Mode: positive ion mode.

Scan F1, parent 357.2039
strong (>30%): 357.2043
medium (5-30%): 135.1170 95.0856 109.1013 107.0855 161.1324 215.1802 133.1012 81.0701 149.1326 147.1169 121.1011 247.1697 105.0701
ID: Main product ions: 135.1170 C10H15+, 95.0856 C7H11+. Ion C20H30NaO4+, likely [M+Na]+ of C20H30O4; structure open. Eluted at 5.8 min.

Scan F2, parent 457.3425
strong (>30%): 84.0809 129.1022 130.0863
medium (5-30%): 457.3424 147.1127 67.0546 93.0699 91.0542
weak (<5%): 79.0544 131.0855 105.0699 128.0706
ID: Peaks explained: 147.1127 C6H15N2O2+, 130.0863 C6H12NO2+, 129.1022 C6H13N2O+, 84.0809 C5H10N+. A weak lead: FA 22:6 amide of lysine, C28H44N2O3, [M+H]+. Eluted at 5.9 min.

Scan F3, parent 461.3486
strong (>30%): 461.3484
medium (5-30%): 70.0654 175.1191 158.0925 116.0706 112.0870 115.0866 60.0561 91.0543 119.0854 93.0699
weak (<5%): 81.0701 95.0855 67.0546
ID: Assigned ions: 175.1191 C6H15N4O2+, 70.0654 C4H8N+. Likely the lipid FA 20:4 amide of arginine (C26H44N4O3, [M+H]+). Eluted at 6.0 min.

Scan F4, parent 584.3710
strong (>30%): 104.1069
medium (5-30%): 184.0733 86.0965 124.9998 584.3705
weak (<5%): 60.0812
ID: Fragment formulas: 184.0733 C5H15NO4P+, 124.9998 C2H6O4P+, 104.1069 C5H14NO+, 86.0965 C5H12N+. Tentative composition C31H55NO7P+. Likely class: Glycerophospholipids. Eluted at 6.0 min.

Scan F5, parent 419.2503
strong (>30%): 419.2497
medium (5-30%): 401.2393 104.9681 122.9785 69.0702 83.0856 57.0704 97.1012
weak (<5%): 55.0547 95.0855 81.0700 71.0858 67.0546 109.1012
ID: Mass differences fit H2O to 401.2393. By mass alone: 83.0856 C6H11+, 69.0702 C5H9+, 57.0704 C4H9+. No confident formula. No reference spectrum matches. Eluted at 6.0 min.

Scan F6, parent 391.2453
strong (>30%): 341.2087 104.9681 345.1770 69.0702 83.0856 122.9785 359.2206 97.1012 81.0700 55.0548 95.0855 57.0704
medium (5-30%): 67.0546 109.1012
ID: Tentative composition C21H36NaO5+. This ion alone may not settle the call. Eluted at 5.9 min.

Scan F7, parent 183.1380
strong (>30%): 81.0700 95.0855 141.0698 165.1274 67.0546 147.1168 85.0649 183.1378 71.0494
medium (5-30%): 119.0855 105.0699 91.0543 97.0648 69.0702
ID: Mass differences fit H2O to 165.1274, 2 H2O to 147.1168. Ion C11H19O2+, likely [M+H]+ of C11H18O2; structure open. Eluted at 6.1 min.

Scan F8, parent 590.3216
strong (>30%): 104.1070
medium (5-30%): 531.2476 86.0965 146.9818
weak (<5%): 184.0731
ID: Mass differences fit C3H9N to 531.2476. Peaks explained: 531.2476 C27H41NaO7P+, 146.9818 C2H5NaO4P+, 104.1070 C5H14NO+, 86.0965 C5H12N+. A weak lead: LPC 22:6, C30H50NO7P, [M+Na]+. Eluted at 6.1 min.

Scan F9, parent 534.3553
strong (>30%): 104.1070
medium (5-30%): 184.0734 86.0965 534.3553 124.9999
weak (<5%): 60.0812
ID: Assigned ions: 184.0734 C5H15NO4P+, 104.1070 C5H14NO+, 86.0965 C5H12N+. Ion C27H53NO7P+, likely [M+H]+ of C27H52NO7P; structure open. Likely class: Glycerophospholipids. Eluted at 5.8 min.

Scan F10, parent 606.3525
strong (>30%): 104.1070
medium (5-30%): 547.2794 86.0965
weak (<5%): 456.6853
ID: Mass differences fit C3H9N to 547.2794. Peaks explained: 547.2794 C28H45NaO7P+, 104.1070 C5H14NO+, 86.0965 C5H12N+. A weak lead: LPC 23:5, C31H54NO7P, [M+Na]+. Eluted at 6.0 min.

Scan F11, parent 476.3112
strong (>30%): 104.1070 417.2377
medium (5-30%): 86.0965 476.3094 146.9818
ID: Mass differences fit C3H9N to 417.2377. Peaks explained: 417.2377 C19H39NaO6P+, 146.9818 C2H5NaO4P+, 104.1070 C5H14NO+, 86.0965 C5H12N+. Likely the lipid LPC O-14:0 (C22H48NO6P, [M+Na]+). Eluted at 5.8 min.

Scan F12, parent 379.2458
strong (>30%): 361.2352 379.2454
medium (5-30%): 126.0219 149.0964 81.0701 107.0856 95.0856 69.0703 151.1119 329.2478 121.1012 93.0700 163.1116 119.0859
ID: Mass differences fit H2O to 361.2352. Peaks explained: 361.2352 C20H34NaO4+, 149.0964 C10H13O+. Tentative composition C20H36NaO5+. Eluted at 5.8 min.

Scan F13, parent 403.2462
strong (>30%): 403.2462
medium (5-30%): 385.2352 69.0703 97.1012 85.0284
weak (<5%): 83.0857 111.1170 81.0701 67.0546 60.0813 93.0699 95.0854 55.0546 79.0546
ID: Mass differences fit H2O to 385.2352. Main product ions: 385.2352 C22H34NaO4+, 111.1170 C8H15+, 97.1012 C7H13+, 85.0284 C4H5O2+, 83.0857 C6H11+, 69.0703 C5H9+. [M+Na]+ of C22H36O5; best candidate, uncertain: Limaprost, CCCCC(C)CC(O)C=CC1C(O)CC(=O)C1CCCCC=CC(=O)O. Likely class: Fatty Acyls. Eluted at 5.9 min.
Candidates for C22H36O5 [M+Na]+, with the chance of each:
0.56 Limaprost, CCCCC(C)CC(O)C=CC1C(O)CC(=O)C1CCCCC=CC(=O)O
0.05 16,16-dimethyl Prostaglandin E2, CCCCC(C)(C)C(O)C=CC1C(O)CC(=O)C1CC=CCCCC(=O)O
0.39 something else

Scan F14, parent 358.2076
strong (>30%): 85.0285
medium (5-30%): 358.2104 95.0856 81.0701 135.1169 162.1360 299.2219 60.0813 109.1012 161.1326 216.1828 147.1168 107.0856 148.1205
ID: Tentative composition C20H30NaO4+. The selected precursor is its M+1 isotope peak. Eluted at 5.7 min.

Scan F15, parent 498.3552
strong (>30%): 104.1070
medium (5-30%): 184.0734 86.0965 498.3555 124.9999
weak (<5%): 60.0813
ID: Assigned ions: 184.0734 C5H15NO4P+, 124.9999 C2H6O4P+, 104.1070 C5H14NO+, 86.0965 C5H12N+. Ion C24H53NO7P+, likely [M+H]+ of C24H52NO7P; structure open. Likely class: Glycerophospholipids. Eluted at 5.9 min.
Candidates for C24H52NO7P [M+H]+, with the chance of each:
0.30 1-O-(1-hydroxyhexadecyl)-glycero-3-phosphocholine, CCCCCCCCCCCCCCCC(O)OCC(O)COP(=O)([O-])OCC[N+](C)(C)C
0.03 CCCCCCCCCCCCCCC(O)COCC(O)COP(=O)([O-])OCC[N+](C)(C)C (in silico)
0.67 something else

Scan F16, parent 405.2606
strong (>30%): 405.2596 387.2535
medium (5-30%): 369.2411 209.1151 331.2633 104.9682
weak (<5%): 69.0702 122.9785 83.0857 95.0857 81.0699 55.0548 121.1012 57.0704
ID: By mass alone: 95.0857 C7H11+, 83.0857 C6H11+, 69.0702 C5H9+. No confident formula. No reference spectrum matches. Eluted at 5.8 min.

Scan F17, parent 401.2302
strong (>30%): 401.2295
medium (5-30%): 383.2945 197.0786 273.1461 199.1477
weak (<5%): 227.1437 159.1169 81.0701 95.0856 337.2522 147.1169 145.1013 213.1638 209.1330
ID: Main product ions: 273.1461 C15H22NaO3+, 227.1437 C16H19O+, 199.1477 C15H19+, 197.0786 C8H14NaO4+, 159.1169 C12H15+, 81.0701 C6H9+. Tentative composition C22H34NaO5+. Eluted at 6.0 min.

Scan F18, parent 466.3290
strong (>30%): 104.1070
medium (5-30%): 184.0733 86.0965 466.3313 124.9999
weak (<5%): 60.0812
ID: Assigned ions: 184.0733 C5H15NO4P+, 124.9999 C2H6O4P+, 104.1070 C5H14NO+, 86.0965 C5H12N+, 60.0812 C3H10N+. A weak lead: LPC O-15:1, C23H48NO6P, [M+H]+. Eluted at 5.7 min.

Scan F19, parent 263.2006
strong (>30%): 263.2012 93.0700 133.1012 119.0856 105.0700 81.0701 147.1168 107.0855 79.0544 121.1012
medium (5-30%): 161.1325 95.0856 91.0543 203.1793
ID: Mass differences fit C2H4O2 to 203.1793. Likely the lipid FA 17:3;O (C17H28O3, [M+H-H2O]+). Eluted at 5.8 min.

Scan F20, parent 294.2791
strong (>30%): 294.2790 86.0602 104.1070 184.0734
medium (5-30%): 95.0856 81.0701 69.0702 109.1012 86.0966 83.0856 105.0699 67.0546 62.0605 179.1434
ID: By mass alone: 104.1070 C5H14NO+, 95.0856 C7H11+, 86.0602 C4H8NO+. Often a marker: 104.1070 (choline); isomers are possible. No confident formula. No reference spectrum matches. Eluted at 6.0 min.

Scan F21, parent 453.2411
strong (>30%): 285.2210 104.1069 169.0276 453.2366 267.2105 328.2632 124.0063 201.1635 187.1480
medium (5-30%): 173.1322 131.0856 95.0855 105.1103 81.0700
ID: By mass alone: 173.1322 C13H17+, 131.0856 C10H11+, 104.1069 C5H14NO+. Often a marker: 104.1069 (choline); isomers are possible. Formula candidates: C23H37N2O5S+, score 0.61; C26H34ClN4O+, score 0.35. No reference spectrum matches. Eluted at 5.7 min.

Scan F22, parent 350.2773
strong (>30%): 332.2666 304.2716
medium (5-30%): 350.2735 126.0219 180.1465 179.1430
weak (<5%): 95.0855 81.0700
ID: Mass differences fit H2O to 332.2666, CH2O2 to 304.2716. Composition C22H37O3+; not identified further. The selected precursor is its M+1 isotope peak. Eluted at 6.0 min.

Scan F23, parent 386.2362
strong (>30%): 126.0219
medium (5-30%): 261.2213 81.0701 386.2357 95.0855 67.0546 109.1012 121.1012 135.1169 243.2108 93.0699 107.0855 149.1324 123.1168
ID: Main product ions: 261.2213 C18H29O+, 126.0219 C2H8NO3S+. A weak lead: FA 18:3 amide of taurine, C20H35NO4S, [M+H]+. Eluted at 5.8 min.

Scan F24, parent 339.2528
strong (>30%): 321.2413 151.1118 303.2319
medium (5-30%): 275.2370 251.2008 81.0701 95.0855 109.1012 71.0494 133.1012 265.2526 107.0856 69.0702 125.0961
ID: Mass differences fit H2O to 321.2413, 2 H2O to 303.2319, CH2O2 + H2O to 275.2370, C2H2O3 to 265.2526. Assigned ions: 321.2413 C20H33O3+, 151.1118 C10H15O+. Ion C20H35O4+, likely [M+H]+ of C20H34O4; structure open. Eluted at 5.7 min.

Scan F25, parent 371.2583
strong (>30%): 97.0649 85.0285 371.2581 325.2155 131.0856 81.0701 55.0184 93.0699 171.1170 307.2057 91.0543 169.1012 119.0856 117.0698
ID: Mass differences fit C2H6O to 325.2155. Assigned ions: 325.2155 C22H29O2+, 131.0856 C10H11+, 97.0649 C6H9O+, 85.0285 C4H5O2+. A weak lead: FA 22:6;O2 ethyl ester, C24H36O4, [M+H-H2O]+. Eluted at 5.7 min.

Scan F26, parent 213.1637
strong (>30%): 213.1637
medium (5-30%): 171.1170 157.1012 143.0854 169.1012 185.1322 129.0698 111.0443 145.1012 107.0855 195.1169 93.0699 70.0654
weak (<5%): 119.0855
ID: Mass differences fit C2H4 to 185.1322, C3H6 to 171.1170, C4H8 to 157.1012, C5H8 to 145.1012. By mass alone: 171.1170 C13H15+, 157.1012 C12H13+, 143.0854 C11H11+. No confident formula. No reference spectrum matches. Eluted at 5.9 min.

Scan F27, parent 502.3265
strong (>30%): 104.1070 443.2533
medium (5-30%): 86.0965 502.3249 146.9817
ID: Mass differences fit C3H9N to 443.2533. Main product ions: 443.2533 C21H41NaO6P+, 146.9817 C2H5NaO4P+, 104.1070 C5H14NO+, 86.0965 C5H12N+. Ion C24H50NNaO6P+, likely [M+Na]+ of C24H50NO6P; structure open. Likely class: Glycerophospholipids. Eluted at 6.0 min.

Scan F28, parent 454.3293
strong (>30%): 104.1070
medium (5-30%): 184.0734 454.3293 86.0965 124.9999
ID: Peaks explained: 184.0734 C5H15NO4P+, 104.1070 C5H14NO+. Likely the lipid LPC O-14:0 (C22H48NO6P, [M+H]+). Eluted at 5.7 min.

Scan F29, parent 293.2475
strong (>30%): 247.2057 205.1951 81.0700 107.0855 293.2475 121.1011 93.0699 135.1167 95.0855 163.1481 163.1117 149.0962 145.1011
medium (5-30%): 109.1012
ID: Mass differences fit C2H6O to 247.2057. Peaks explained: 247.2057 C17H27O+, 205.1951 C15H25+. A weak lead: FA 17:3 ethyl ester, C19H32O2, [M+H]+. Eluted at 6.1 min.

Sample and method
Source given for the study: environmental samples
Instrument: Q Exactive
Sample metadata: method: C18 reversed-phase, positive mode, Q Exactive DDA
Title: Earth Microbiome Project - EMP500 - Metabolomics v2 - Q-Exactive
